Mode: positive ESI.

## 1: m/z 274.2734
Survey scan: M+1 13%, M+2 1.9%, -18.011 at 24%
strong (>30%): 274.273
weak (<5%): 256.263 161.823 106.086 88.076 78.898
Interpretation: [M+H]+ of C16H35NO2; a weak lead is Lauryldiethanolamine, CCCCCCCCCCCCN(CCO)CCO or something close to it. (p = 0.55). Retention time: 1349 s. CE 25.
Structure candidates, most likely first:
Lauryldiethanolamine, CCCCCCCCCCCCN(CCO)CCO as [M+H]+: 0.55
Palmitic acid, CCCCCCCCCCCCCCCC(=O)O as [M+NH4]+: 0.06
something else: 0.39

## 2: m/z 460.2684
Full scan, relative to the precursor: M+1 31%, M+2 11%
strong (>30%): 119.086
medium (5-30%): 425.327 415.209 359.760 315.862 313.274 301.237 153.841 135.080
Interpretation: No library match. Formula candidates: C26H38NO6+, score 0.55. Low-mass fragments fit 119.086 C9H11+. Retention time: 1349 s. CE 25.

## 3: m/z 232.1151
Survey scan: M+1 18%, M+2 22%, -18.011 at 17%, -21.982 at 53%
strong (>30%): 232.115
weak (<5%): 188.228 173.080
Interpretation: Ion formula probably C8H19NNaO5+. This ion alone may not settle the call. Retention time: 1350 s. CE 25.

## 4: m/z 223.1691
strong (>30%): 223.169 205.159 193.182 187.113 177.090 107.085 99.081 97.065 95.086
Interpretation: Ion formula probably C14H23O2+. (p = 0.77) The spectrum may be mixed. Retention time: 1350 s. CE 25.
Structure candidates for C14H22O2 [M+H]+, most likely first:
1-[2-(1-hydroxycyclohexyl)ethynyl]cyclohexan-1-ol, OC1(C#CC2(O)CCCCC2)CCCCC1: 0.16
3-oxatricyclo[7.6.0.02,4]pentadecan-8-one, O=C1CCCC2OC2C2CCCCCCC12: 0.04
something else: 0.80

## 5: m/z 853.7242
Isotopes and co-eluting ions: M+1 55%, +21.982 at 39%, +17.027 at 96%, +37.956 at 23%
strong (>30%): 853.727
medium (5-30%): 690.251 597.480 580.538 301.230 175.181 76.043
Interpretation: Ion formula probably C55H97O6+. A better scan would help confirm this. Retention time: 1350 s. CE 25.

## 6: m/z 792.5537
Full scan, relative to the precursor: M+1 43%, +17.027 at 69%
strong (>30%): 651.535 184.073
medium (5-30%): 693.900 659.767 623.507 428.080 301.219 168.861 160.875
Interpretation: Ion formula probably C45H79NO8P+. Retention time: 1350 s. CE 25.

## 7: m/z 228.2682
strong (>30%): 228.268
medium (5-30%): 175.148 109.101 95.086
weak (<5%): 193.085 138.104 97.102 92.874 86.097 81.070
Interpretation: Composition C15H34N+; not identified further. The spectrum may be mixed. Retention time: 1351 s. CE 25.

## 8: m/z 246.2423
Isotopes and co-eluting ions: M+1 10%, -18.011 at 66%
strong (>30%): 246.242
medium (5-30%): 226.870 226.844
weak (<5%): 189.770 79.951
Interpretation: Ion formula probably C14H32NO2+. Retention time: 1351 s. CE 25.

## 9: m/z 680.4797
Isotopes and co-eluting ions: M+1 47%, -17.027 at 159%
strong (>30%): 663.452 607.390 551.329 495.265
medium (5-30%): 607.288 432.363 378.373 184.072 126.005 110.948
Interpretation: [M+NH4]+ of C42H63O4P; probably Tris(2,4-di-tert-butylphenyl)phosphate, CC(C)(C)c1ccc(OP(=O)(Oc2ccc(C(C)(C)C)cc2C(C)(C)C)Oc2ccc(C(C)(C)C)cc2C(C)(C)C)c(C(C)(C)C)c1 or a near isomer. Likely class: Organic phosphoric acids and derivatives. (p = 0.75). Retention time: 1352 s. CE 25.
Structure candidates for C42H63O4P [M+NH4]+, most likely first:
Tris(2,4-di-tert-butylphenyl)phosphate, CC(C)(C)c1ccc(OP(=O)(Oc2ccc(C(C)(C)C)cc2C(C)(C)C)Oc2ccc(C(C)(C)C)cc2C(C)(C)C)c(C(C)(C)C)c1: 0.36
tris(3,5-ditert-butylphenyl) phosphate, CC(C)(C)c1cc(OP(=O)(Oc2cc(C(C)(C)C)cc(C(C)(C)C)c2)Oc2cc(C(C)(C)C)cc(C(C)(C)C)c2)cc(C(C)(C)C)c1: 0.04
something else: 0.60

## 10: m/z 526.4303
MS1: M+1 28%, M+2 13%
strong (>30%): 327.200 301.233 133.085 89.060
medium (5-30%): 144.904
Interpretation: C27H60NO8+; most likely C27H56O8 as [M+NH4]+. No structure assigned. Likely class: Organooxygen compounds. A better scan would help confirm this. (p = 0.92). Retention time: 1353 s. CE 25.
Structure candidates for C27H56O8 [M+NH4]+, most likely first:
CCCCCCCCCCCCCOCCOCCOCCOCCOCCOCCOCCO: 0.17
CCCCCCCCCCCC(C)OCCOCCOCCOCCOCCOCCOCCO (in silico): 0.09
something else: 0.74

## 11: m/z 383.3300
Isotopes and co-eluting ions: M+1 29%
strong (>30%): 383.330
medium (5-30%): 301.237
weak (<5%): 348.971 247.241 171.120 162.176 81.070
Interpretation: Composition C27H43O+; not identified further. A better scan would help confirm this. Retention time: 1353 s. CE 25.

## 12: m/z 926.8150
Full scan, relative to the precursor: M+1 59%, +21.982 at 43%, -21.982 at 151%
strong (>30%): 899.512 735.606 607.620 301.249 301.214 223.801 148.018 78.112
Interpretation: Ion formula probably C59H108NO6+. Retention time: 1353 s. CE 25.

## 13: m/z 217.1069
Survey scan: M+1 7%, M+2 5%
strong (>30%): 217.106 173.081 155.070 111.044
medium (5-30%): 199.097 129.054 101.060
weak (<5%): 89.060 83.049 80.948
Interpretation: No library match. Formula: undetermined. Low-mass fragments fit 111.044 C6H7O2+, 101.060 C5H9O2+, 89.060 C4H9O2+, 83.049 C5H7O+. Retention time: 1354 s. CE 25.

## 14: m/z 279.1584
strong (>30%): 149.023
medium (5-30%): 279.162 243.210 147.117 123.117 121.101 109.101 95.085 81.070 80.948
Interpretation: C16H23O4+; most likely C16H22O4 as [M+H]+. No structure assigned. Likely class: Benzene and substituted derivatives. (p = 0.92) The spectrum may be mixed. Retention time: 1354 s. CE 25.
Structure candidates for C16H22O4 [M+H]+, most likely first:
Dibutyl phthalate, CCCCOC(=O)c1ccccc1C(=O)OCCCC: 0.30
Diisobutyl phthalate, CC(C)COC(=O)c1ccccc1C(=O)OCC(C)C: 0.08
something else: 0.62

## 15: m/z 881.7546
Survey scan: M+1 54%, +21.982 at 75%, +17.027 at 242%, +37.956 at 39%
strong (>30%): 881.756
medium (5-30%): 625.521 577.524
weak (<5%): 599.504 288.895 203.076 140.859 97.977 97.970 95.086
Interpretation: Composition C55H102NaO6+; not identified further. A better scan would help confirm this. Retention time: 1354 s. CE 25.

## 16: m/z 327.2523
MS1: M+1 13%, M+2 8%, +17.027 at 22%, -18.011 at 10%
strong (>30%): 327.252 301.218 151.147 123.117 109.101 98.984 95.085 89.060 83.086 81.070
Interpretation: Composition C19H35O4+; not identified further. A better scan would help confirm this. (p = 0.95). Retention time: 1355 s. CE 25.

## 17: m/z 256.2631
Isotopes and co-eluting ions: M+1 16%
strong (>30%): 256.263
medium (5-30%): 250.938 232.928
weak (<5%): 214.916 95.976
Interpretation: Ion formula probably C16H34NO+. The call may need more than this one scan. Retention time: 1355 s. CE 25.

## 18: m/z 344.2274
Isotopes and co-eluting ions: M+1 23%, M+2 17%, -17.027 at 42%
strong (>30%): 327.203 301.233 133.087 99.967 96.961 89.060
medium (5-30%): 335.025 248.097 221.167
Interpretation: [M+NH4]+ of C14H30O8; best candidate, uncertain: heptaethylene glycol, OCCOCCOCCOCCOCCOCCOCCO. (p = 0.62). Retention time: 1356 s. CE 25.
Structure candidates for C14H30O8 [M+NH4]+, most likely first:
heptaethylene glycol, OCCOCCOCCOCCOCCOCCOCCO: 0.62
something else: 0.38

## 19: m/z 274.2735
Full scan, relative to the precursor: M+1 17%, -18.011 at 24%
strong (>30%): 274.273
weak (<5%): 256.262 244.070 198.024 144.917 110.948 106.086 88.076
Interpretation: Composition C16H36NO2+; not identified further. Retention time: 1356 s. CE 25.

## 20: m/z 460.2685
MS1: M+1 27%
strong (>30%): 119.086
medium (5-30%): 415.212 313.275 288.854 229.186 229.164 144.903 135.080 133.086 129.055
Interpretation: Ion formula probably C26H38NO6+. A better scan would help confirm this. (p = 0.85). Retention time: 1356 s. CE 25.

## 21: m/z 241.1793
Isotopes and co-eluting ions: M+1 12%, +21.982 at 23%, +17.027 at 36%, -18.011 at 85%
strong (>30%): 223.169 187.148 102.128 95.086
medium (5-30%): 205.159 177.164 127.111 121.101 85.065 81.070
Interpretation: Composition C14H25O3+; not identified further. (p = 0.99). Retention time: 1357 s. CE 25.

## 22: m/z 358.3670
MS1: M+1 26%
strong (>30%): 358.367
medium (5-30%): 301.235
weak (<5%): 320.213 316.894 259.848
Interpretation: Ion formula probably C22H48NO2+. Retention time: 1358 s. CE 25.

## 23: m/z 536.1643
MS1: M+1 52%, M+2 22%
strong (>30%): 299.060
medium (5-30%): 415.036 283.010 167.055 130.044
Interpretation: Reads as siloxane background ion. A better scan would help confirm this. (p = 0.93). Retention time: 1360 s. CE 25.

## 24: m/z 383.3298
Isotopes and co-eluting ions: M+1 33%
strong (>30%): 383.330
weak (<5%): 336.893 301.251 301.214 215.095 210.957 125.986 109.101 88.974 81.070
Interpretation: Composition C27H43O+; not identified further. A better scan would help confirm this. Retention time: 1360 s. CE 25.

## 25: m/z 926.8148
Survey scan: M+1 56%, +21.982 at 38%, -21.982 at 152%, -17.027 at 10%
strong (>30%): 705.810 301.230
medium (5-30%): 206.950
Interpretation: Ion formula probably C59H108NO6+. Retention time: 1360 s. CE 25.

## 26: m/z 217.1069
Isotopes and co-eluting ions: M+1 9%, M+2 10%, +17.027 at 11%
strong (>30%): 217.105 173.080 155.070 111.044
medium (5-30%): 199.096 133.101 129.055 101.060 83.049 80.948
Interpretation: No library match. Formula: undetermined. Low-mass fragments fit 111.044 C6H7O2+, 101.060 C5H9O2+, 83.049 C5H7O+. Retention time: 1361 s. CE 25.

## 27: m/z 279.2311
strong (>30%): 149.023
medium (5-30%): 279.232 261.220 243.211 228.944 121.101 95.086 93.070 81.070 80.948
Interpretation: Composition C18H31O2+; not identified further. The spectrum may be mixed. Retention time: 1362 s. CE 25.

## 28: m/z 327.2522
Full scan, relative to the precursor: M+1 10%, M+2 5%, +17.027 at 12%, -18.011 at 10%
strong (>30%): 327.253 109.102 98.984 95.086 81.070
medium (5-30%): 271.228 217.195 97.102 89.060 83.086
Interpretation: Ion formula probably C19H35O4+. (p = 0.81). Retention time: 1362 s. CE 25.

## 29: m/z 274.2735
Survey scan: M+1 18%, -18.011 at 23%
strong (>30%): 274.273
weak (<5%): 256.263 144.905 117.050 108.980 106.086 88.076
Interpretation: [M+H]+ of C16H35NO2; a weak lead is Lauryldiethanolamine, CCCCCCCCCCCCN(CCO)CCO or something close to it. (p = 0.62). Retention time: 1363 s. CE 25.
Structure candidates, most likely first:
Lauryldiethanolamine, CCCCCCCCCCCCN(CCO)CCO as [M+H]+: 0.62
Palmitic acid, CCCCCCCCCCCCCCCC(=O)O as [M+NH4]+: 0.03
something else: 0.35

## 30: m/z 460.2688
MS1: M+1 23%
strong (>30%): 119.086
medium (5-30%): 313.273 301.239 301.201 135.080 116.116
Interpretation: Ion formula probably C26H38NO6+. A better scan would help confirm this. (p = 0.85). Retention time: 1363 s. CE 25.

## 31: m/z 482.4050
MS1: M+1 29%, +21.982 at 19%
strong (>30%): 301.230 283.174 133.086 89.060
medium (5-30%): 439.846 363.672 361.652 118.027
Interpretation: Ion formula probably C25H56NO7+. Retention time: 1364 s. CE 25.

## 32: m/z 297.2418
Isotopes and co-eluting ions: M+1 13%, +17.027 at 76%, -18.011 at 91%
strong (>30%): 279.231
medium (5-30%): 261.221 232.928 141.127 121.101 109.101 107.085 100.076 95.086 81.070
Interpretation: Composition C18H33O3+; not identified further. Retention time: 1364 s. CE 25.

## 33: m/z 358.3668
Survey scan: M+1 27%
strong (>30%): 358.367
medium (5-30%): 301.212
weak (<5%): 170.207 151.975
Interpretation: Ion formula probably C22H48NO2+. Retention time: 1365 s. CE 25.

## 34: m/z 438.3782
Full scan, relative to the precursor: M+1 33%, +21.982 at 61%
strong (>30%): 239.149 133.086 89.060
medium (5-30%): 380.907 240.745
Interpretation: Ion formula probably C23H52NO6+. Likely class: Organooxygen compounds. (p = 0.66). Retention time: 1365 s. CE 25.
Structure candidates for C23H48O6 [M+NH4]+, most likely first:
2-[2-[2-[2-(2-tridecoxyethoxy)ethoxy]ethoxy]ethoxy]ethanol, CCCCCCCCCCCCCOCCOCCOCCOCCOCCO: 0.22
CCCCCCCCCC(CCC)OCCOCCOCCOCCOCCO: 0.04
CC(C)CC(C)CCCC(C)CCOCCOCCOCCOCCOCCO: 0.04
CCC(CCCCCCOCCOCCOCCOCCOCCO)CC(C)C: 0.03
something else: 0.67

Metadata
Sample origin: Mus musculus
Instrument: Thermo Q Exactive Plus Orbitrap
Sample metadata: material: liver; time: 3 h NAC; method: positive mode, reversed phase C18; genotype: wild type; treatment: 24 h fasting then N-acetylcysteine; chromatography: Reversed phase; ACQUITY UPLC CSH C18 (100 x 2.1mm,1.7um)
Data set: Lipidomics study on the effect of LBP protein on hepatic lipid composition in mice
